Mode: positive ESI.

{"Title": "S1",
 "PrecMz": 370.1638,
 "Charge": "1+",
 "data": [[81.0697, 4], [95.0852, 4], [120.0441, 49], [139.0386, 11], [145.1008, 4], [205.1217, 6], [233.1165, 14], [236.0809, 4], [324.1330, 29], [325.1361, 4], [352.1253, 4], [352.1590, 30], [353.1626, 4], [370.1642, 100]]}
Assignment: Tentative composition C21H24NO5+. Observed at 5.3 min.
Peak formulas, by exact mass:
81.0697: C6H9+
95.0852: C7H11+
120.0441: C7H6NO+
139.0386: C7H7O3+
145.1008: C11H13+
205.1217: C13H17O2+
233.1165: C14H17O3+
370.1642: C21H24NO5+ precursor

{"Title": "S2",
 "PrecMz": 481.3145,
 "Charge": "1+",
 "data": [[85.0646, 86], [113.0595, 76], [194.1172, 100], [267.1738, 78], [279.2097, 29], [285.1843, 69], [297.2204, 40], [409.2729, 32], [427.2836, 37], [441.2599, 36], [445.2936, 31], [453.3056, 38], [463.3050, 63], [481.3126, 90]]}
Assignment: Ion C27H45O7+, likely [M+H]+ of C27H44O7; structure open. Observed at 4.4 min.
Peak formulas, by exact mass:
85.0646: C5H9O+
113.0595: C6H9O2+
409.2729: C27H37O3+ (H8O4 lost)
427.2836: C27H39O4+ (3 H2O lost)
445.2936: C27H41O5+ (2 H2O lost)
463.3050: C27H43O6+ (H2O lost)
481.3126: C27H45O7+ precursor

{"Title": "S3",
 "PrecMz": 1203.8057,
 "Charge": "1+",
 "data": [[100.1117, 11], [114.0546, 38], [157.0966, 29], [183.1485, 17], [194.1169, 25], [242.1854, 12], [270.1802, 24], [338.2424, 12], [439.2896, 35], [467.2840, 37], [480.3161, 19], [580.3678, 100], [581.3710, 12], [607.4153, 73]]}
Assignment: Low-mass fragments fit 157.0966 C7H13N2O2+, 114.0546 C5H8NO2+, 100.1117 C6H14N+. No confident formula. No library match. Observed at 5.2 min.

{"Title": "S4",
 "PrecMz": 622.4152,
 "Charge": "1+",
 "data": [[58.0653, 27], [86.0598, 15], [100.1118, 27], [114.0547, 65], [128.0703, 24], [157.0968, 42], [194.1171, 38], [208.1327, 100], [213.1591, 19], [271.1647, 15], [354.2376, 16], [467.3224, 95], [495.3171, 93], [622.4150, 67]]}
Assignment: Tentatively Homodestcardin, CCC(C)C1NC(=O)C2C(C)CCN2C(=O)C(CC(C)C)OC(=O)CCNC(=O)C(C)N(C)C(=O)C(C(C)CC)N(C)C1=O or a related isomer (C32H55N5O7, [M+H]+). Class: Peptidomimetics. Observed at 6.1 min.
Peak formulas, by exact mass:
58.0653: C3H8N+
86.0598: C4H8NO+
100.1118: C6H14N+
114.0547: C5H8NO2+
128.0703: C6H10NO2+
157.0968: C7H13N2O2+
194.1171: C11H16NO2+
208.1327: C12H18NO2+
213.1591: C11H21N2O2+
271.1647: C13H23N2O4+
354.2376: C18H32N3O4+
467.3224: C24H43N4O5+
495.3171: C25H43N4O6+
622.4150: C32H56N5O7+ precursor
Possible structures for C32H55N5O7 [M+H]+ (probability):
Homodestcardin, CCC(C)C1NC(=O)C2C(C)CCN2C(=O)C(CC(C)C)OC(=O)CCNC(=O)C(C)N(C)C(=O)C(C(C)CC)N(C)C1=O, p=38%
CCC(C)C1C(=O)N(C)C(C)C(=O)NCCC(=O)OC(CC(C)C)C(=O)N2CCCC2C(=O)NC(C)(C(C)CC)C(=O)N1C, p=6%
CCC(C)C1NC(=O)C2C(C)CCN2C(=O)C(C(C)CC)OC(=O)CCNC(=O)C(C)N(C)C(=O)C(C(C)CC)N(C)C1=O (in silico), p=3%
not listed, p=53%

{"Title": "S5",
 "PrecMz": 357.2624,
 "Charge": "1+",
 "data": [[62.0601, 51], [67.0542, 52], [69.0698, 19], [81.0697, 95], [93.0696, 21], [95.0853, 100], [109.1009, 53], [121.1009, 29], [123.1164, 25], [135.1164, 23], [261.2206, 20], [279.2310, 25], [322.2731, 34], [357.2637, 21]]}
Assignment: Ion C20H37O5+, likely [M+H]+ of C20H36O5; structure open. Observed at 5.1 min.
Peak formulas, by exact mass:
67.0542: C5H7+
69.0698: C5H9+
81.0697: C6H9+
93.0696: C7H9+
95.0853: C7H11+
109.1009: C8H13+
123.1164: C9H15+
135.1164: C10H15+
261.2206: C18H29O+ (C2H8O4 lost)
279.2310: C18H31O2+ (C2H6O3 lost)
357.2637: C20H37O5+ precursor

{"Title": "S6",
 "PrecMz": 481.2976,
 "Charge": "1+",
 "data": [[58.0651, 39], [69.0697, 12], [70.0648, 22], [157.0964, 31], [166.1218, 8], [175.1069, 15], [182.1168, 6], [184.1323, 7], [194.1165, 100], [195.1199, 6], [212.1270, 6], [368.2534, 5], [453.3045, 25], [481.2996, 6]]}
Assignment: Low-mass fragments fit 166.1218 C10H16NO+, 157.0964 C7H13N2O2+, 70.0648 C4H8N+, 69.0697 C5H9+, 58.0651 C3H8N+. No confident formula. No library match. Observed at 5.8 min.

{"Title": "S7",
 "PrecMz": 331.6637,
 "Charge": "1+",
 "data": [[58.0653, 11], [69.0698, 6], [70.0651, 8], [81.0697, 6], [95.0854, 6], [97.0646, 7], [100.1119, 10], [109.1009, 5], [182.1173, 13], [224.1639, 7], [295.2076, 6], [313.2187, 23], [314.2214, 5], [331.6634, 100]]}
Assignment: Low-mass fragments fit 109.1009 C8H13+, 100.1119 C6H14N+, 97.0646 C6H9O+, 95.0854 C7H11+, 81.0697 C6H9+, 70.0651 C4H8N+, 69.0698 C5H9+, 58.0653 C3H8N+. No confident formula. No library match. Observed at 5.9 min.

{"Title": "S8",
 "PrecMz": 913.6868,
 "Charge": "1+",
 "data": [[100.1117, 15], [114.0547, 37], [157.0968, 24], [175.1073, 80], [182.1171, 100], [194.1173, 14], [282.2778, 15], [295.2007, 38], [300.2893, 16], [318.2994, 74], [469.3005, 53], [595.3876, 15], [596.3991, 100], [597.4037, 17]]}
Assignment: Low-mass fragments fit 157.0968 C7H13N2O2+, 114.0547 C5H8NO2+, 100.1117 C6H14N+. No confident formula. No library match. Observed at 6.0 min.

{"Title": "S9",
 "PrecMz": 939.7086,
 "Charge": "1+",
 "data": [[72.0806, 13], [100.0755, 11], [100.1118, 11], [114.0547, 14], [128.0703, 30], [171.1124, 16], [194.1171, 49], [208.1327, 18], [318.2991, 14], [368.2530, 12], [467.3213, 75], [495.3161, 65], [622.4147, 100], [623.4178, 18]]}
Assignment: Tentative composition C54H99O12+. This ion alone may not settle the call. Some main peaks are unassigned, so the spectrum may be mixed. Observed at 6.0 min.

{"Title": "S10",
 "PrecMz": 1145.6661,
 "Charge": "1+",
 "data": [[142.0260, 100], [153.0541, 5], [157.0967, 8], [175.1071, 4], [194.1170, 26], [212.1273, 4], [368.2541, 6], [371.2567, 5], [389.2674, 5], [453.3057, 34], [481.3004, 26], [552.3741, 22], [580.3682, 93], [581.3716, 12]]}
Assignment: Low-mass fragments fit 157.0967 C7H13N2O2+, 153.0541 C8H9O3+. No confident formula. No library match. Observed at 5.2 min.

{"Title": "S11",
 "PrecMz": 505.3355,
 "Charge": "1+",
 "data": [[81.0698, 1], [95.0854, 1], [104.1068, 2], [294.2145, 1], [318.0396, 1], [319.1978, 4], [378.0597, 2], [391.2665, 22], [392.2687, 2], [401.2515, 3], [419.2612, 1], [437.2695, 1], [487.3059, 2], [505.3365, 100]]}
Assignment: Tentative composition C25H46N4NaO5+. Observed at 4.8 min.
Peak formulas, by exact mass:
81.0698: C6H9+
95.0854: C7H11+
104.1068: C5H14NO+
294.2145: C14H29N3NaO2+
391.2665: C19H36N4NaO3+
401.2515: C20H34N4NaO3+
419.2612: C20H36N4NaO4+ (C5H10O lost)
505.3365: C25H46N4NaO5+ precursor

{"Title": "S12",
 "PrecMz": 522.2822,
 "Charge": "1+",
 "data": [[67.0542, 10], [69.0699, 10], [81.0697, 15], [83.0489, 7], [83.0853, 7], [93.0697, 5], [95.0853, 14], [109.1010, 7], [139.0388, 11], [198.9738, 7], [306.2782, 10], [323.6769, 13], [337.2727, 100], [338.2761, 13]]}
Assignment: Likely the lipid LPS 18:2 (C24H44NO9P, [M+H]+). Observed at 6.0 min.
Peak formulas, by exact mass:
67.0542: C5H7+
69.0699: C5H9+
81.0697: C6H9+
83.0489: C5H7O+
83.0853: C6H11+
93.0697: C7H9+
95.0853: C7H11+
109.1010: C8H13+
139.0388: C7H7O3+
306.2782: C20H36NO+
337.2727: C21H37O3+

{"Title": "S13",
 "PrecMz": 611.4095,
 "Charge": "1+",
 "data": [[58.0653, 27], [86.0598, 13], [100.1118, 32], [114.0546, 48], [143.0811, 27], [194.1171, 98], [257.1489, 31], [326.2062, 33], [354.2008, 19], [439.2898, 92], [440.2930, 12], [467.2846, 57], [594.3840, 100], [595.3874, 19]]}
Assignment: Ion C30H55N6O7+, likely [M+NH4]+ of C30H51N5O7; structure open. Class: Peptidomimetics. Observed at 5.7 min.
Peak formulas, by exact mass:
58.0653: C3H8N+
86.0598: C4H8NO+
100.1118: C6H14N+
114.0546: C5H8NO2+
143.0811: C6H11N2O2+
194.1171: C11H16NO2+
257.1489: C12H21N2O4+
326.2062: C16H28N3O4+
354.2008: C17H28N3O5+
439.2898: C22H39N4O5+
467.2846: C23H39N4O6+
594.3840: C30H52N5O7+ (NH3 lost)

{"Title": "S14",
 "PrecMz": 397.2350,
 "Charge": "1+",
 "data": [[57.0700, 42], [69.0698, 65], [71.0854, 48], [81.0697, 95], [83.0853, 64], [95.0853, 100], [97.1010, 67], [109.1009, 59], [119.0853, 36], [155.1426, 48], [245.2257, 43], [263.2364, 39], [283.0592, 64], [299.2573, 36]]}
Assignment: Tentative composition C25H33O4+. Observed at 5.1 min.
Peak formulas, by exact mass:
57.0700: C4H9+
69.0698: C5H9+
71.0854: C5H11+
81.0697: C6H9+
83.0853: C6H11+
95.0853: C7H11+
97.1010: C7H13+
109.1009: C8H13+
119.0853: C9H11+
155.1426: C10H19O+
245.2257: C18H29+

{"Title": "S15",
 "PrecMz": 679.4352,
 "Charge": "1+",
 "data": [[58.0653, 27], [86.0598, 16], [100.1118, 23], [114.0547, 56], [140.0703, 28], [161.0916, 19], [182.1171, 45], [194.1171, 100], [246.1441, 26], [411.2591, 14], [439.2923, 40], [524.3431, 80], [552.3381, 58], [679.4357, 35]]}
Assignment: Ion C34H59N6O8+, likely [M+H]+ of C34H58N6O8; structure open. Observed at 5.4 min.
Peak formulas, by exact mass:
58.0653: C3H8N+
86.0598: C4H8NO+
100.1118: C6H14N+
114.0547: C5H8NO2+
140.0703: C7H10NO2+
161.0916: C6H13N2O3+
182.1171: C10H16NO2+
194.1171: C11H16NO2+
246.1441: C10H20N3O4+
411.2591: C20H35N4O5+
524.3431: C26H46N5O6+
552.3381: C27H46N5O7+
679.4357: C34H59N6O8+ precursor

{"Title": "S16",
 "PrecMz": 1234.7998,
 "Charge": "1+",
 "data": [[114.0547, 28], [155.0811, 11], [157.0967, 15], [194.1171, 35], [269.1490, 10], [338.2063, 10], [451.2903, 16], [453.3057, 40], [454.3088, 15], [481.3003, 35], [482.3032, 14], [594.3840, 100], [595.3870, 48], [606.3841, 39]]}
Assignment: Low-mass fragments fit 157.0967 C7H13N2O2+, 155.0811 C7H11N2O2+, 114.0547 C5H8NO2+. No confident formula. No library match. Observed at 5.5 min.

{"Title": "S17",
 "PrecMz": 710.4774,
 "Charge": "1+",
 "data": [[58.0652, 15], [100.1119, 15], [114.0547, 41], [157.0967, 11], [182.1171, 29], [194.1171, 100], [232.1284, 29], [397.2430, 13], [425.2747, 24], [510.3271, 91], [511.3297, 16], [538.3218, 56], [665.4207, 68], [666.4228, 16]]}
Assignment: Neutral losses: C2H7N to 665.4207. Low-mass fragments fit 157.0967 C7H13N2O2+, 114.0547 C5H8NO2+, 100.1119 C6H14N+, 58.0652 C3H8N+. No confident formula. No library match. Observed at 5.2 min.

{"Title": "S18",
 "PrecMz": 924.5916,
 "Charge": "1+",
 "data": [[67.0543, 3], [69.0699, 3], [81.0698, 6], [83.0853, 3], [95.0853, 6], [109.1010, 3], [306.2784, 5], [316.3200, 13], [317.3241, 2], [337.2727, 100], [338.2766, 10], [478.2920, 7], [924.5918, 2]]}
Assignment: Low-mass fragments fit 95.0853 C7H11+, 81.0698 C6H9+. No confident formula. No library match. Observed at 6.1 min.

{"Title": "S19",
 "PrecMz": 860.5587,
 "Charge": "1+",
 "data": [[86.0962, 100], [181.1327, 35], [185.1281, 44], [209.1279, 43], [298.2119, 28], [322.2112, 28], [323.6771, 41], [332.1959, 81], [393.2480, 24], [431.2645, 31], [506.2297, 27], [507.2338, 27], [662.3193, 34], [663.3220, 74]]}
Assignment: Low-mass fragments fit 86.0962 C5H12N+. No confident formula. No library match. Observed at 5.7 min.

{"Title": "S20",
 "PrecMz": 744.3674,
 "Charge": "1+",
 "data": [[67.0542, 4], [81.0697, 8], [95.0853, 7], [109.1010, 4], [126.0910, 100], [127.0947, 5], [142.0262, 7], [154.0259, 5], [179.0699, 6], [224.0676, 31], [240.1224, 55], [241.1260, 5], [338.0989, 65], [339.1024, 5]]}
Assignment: Low-mass fragments fit 126.0910 C7H12NO+, 95.0853 C7H11+, 81.0697 C6H9+. Formula candidates: C38H54N3O12+, score 0.10. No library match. Observed at 5.9 min.

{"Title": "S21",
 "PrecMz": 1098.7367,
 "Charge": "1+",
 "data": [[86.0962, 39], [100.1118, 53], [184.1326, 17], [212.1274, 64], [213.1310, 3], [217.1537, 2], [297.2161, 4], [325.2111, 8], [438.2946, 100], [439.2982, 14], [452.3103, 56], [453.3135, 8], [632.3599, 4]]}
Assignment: Tentative composition C54H100N9O14+. This ion alone may not settle the call. Observed at 4.6 min.
Peak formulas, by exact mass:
86.0962: C5H12N+
100.1118: C6H14N+
184.1326: C10H18NO2+
212.1274: C11H18NO3+
325.2111: C17H29N2O4+
438.2946: C23H40N3O5+
452.3103: C24H42N3O5+

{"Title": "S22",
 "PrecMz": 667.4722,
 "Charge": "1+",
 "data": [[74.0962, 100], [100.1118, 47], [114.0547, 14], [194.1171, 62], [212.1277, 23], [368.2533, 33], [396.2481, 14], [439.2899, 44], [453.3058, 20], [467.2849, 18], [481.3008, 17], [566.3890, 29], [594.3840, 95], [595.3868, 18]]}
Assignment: Tentative composition C34H63N6O7+. Observed at 5.6 min.
Peak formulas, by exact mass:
74.0962: C4H12N+
100.1118: C6H14N+
114.0547: C5H8NO2+
194.1171: C11H16NO2+
212.1277: C11H18NO3+
368.2533: C19H34N3O4+
396.2481: C20H34N3O5+
439.2899: C22H39N4O5+
453.3058: C23H41N4O5+
467.2849: C23H39N4O6+
481.3008: C24H41N4O6+
566.3890: C29H52N5O6+
594.3840: C30H52N5O7+ (C4H11N lost)

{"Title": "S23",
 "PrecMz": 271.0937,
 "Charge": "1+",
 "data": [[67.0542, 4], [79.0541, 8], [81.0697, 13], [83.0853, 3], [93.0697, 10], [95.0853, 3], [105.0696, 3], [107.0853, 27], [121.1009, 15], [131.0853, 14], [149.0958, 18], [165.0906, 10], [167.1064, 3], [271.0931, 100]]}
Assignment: Tentative composition C14H16NaO4+. This ion alone may not settle the call. Observed at 4.4 min.
Peak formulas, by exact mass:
67.0542: C5H7+
79.0541: C6H7+
81.0697: C6H9+
83.0853: C6H11+
93.0697: C7H9+
95.0853: C7H11+
105.0696: C8H9+
107.0853: C8H11+
131.0853: C10H11+
149.0958: C10H13O+
165.0906: C10H13O2+
167.1064: C10H15O2+
271.0931: C14H16NaO4+ precursor

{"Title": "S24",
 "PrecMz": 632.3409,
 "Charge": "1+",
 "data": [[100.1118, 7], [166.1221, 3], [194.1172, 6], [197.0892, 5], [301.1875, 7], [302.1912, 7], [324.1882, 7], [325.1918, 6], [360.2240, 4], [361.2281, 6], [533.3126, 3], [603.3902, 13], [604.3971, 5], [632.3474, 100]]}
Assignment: Ion C30H51KN5O7+, likely [M+K]+ of C30H51N5O7; structure open. This ion alone may not settle the call. Observed at 5.7 min.
Peak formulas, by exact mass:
100.1118: C6H14N+
166.1221: C10H16NO+
194.1172: C11H16NO2+
301.1875: C13H30KN2O3+
325.1918: C20H30KO+
361.2281: C24H34K+
533.3126: C29H44KN5O2+•
632.3474: C30H51KN5O7+ precursor

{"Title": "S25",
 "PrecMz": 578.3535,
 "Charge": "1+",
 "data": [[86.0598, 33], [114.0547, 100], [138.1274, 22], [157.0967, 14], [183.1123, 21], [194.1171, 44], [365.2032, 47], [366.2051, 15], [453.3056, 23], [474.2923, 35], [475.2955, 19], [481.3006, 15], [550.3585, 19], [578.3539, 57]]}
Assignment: Ion C29H48N5O7+, likely [M+H]+ of C29H47N5O7; structure open. Class: Peptidomimetics. Observed at 5.0 min.
Peak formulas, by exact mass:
86.0598: C4H8NO+
114.0547: C5H8NO2+
138.1274: C9H16N+
157.0967: C7H13N2O2+
183.1123: C9H15N2O2+
194.1171: C11H16NO2+
365.2032: C14H29N4O7+
453.3056: C23H41N4O5+
474.2923: C21H40N5O7+
481.3006: C24H41N4O6+ (C5H7NO lost)
550.3585: C28H48N5O6+ (CO lost)
578.3539: C29H48N5O7+ precursor

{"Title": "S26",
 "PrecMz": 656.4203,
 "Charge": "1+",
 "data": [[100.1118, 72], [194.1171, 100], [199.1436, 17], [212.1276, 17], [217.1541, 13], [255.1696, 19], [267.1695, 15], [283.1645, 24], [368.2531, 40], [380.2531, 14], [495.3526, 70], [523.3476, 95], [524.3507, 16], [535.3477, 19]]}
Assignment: Low-mass fragments fit 100.1118 C6H14N+. No confident formula. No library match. Observed at 4.5 min.

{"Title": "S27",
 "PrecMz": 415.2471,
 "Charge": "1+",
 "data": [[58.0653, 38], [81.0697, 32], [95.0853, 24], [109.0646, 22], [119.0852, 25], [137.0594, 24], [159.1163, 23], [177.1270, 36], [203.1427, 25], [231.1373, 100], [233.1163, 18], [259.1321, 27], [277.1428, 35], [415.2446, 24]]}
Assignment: Low-mass fragments fit 159.1163 C12H15+, 137.0594 C8H9O2+, 119.0852 C9H11+, 109.0646 C7H9O+, 95.0853 C7H11+, 81.0697 C6H9+, 58.0653 C3H8N+. No confident formula. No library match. Observed at 4.9 min.

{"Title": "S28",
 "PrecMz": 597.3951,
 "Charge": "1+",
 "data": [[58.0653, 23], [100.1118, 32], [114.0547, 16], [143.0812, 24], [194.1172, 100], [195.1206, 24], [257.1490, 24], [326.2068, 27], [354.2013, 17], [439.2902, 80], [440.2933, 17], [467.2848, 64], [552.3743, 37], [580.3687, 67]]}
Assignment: Likely destruxin B2, CC(C)CC1OC(=O)CCNC(=O)C(C)N(C)C(=O)C(C(C)C)N(C)C(=O)C(C(C)C)NC(=O)C2CCCN2C1=O or a close isomer (C29H49N5O7, [M+NH4]+). Class: Peptidomimetics. Observed at 5.4 min.
Peak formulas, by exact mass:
58.0653: C3H8N+
100.1118: C6H14N+
114.0547: C5H8NO2+
143.0812: C6H11N2O2+
194.1172: C11H16NO2+
257.1490: C12H21N2O4+
326.2068: C16H28N3O4+
354.2013: C17H28N3O5+
439.2902: C22H39N4O5+
467.2848: C23H39N4O6+
552.3743: C28H50N5O6+ (CH3NO lost)
580.3687: C29H50N5O7+ (NH3 lost)

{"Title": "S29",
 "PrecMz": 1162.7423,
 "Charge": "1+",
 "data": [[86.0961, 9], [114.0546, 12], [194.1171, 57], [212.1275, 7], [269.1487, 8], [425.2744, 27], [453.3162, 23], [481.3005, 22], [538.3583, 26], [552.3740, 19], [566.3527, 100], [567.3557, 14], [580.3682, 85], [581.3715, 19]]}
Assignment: Low-mass fragments fit 114.0546 C5H8NO2+, 86.0961 C5H12N+. No confident formula. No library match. Observed at 5.2 min.

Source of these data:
Species: Alternaria
MS platform: Q Exactive
Sample: method: C18 reverse phase, positive ESI, Q Exactive; material: fungal culture extract; time: 3 weeks; extract: ethyl acetate
Dataset: Chemical and Genetic Fungal Diversity
Keywords: LCMS, ALTERNARIA
Accession: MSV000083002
